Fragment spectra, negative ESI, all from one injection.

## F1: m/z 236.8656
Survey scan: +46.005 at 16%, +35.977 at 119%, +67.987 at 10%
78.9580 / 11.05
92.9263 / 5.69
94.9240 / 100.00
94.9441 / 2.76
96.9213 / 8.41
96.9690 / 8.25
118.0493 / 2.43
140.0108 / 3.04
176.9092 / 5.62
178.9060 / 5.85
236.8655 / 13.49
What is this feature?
Likely inorganic or metal-containing ion. Estimated probability 0.80. Observed at 28 s. CE 40.

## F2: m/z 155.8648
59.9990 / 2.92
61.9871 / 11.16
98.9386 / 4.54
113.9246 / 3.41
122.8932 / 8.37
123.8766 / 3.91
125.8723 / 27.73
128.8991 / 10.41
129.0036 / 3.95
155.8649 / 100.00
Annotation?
Likely inorganic or metal-containing ion. Estimated probability 0.80. Observed at 5 s. CE 40.

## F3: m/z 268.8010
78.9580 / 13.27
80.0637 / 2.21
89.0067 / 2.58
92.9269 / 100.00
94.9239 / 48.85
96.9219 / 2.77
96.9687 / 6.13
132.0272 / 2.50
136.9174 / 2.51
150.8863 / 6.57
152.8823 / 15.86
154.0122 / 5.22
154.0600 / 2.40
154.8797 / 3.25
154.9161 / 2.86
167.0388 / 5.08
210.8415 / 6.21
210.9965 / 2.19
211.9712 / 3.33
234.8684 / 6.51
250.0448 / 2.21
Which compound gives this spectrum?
Likely inorganic or metal-containing ion. Estimated probability 0.80. Observed at 28 s. CE 40.

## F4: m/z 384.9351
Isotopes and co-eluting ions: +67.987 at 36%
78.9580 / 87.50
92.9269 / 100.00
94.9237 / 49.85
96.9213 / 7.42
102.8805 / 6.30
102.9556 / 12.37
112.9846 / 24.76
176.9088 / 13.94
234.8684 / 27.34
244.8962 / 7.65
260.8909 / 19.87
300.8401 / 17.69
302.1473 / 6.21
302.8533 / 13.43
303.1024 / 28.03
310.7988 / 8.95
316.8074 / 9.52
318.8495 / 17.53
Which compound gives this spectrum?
Likely inorganic or metal-containing ion. Estimated probability 0.65. Observed at 26 s. CE 40.

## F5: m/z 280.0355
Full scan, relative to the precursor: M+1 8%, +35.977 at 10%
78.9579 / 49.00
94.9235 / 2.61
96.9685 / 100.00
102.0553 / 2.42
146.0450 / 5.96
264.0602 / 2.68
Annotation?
Candidate ion formulas, none certain: C5H16NO8P2- 0.66. Under C5H16NO8P2-: fragment formulas: 146.0450 C5H8NO4-, 96.9685 H2O4P-, 78.9579 O3P-. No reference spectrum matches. Observed at 29 s. CE 40.

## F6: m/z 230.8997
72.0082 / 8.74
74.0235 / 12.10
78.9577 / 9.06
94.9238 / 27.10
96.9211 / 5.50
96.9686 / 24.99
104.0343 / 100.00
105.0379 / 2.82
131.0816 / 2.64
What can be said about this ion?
Likely inorganic or metal-containing ion. Estimated probability 0.80. The spectrum may be mixed. Observed at 27 s. CE 40.

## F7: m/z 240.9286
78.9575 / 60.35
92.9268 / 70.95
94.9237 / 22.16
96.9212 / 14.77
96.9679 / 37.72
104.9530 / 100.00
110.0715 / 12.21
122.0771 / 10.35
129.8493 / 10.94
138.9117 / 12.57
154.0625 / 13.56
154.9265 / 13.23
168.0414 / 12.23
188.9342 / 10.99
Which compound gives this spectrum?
Likely inorganic or metal-containing ion. Estimated probability 0.65. The spectrum may be mixed. Observed at 27 s. CE 40.

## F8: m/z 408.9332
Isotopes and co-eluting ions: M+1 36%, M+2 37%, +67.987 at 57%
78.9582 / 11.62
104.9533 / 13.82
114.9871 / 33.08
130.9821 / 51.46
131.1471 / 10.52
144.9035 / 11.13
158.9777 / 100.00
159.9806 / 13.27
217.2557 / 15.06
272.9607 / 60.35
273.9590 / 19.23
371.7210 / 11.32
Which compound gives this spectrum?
Likely inorganic or metal-containing ion. Estimated probability 0.80. Observed at 25 s. CE 40.

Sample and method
Species: Homo sapiens
MS platform: Thermo Q Exactive HF-X Orbitrap
Material: gastric cancer cells
Method: negative ion mode
Strain: SNU-668 Erastin-resistant
Genotype: non-targeting control shRNA
Sample metadata: sample source: NC6; treatment: Control
Study: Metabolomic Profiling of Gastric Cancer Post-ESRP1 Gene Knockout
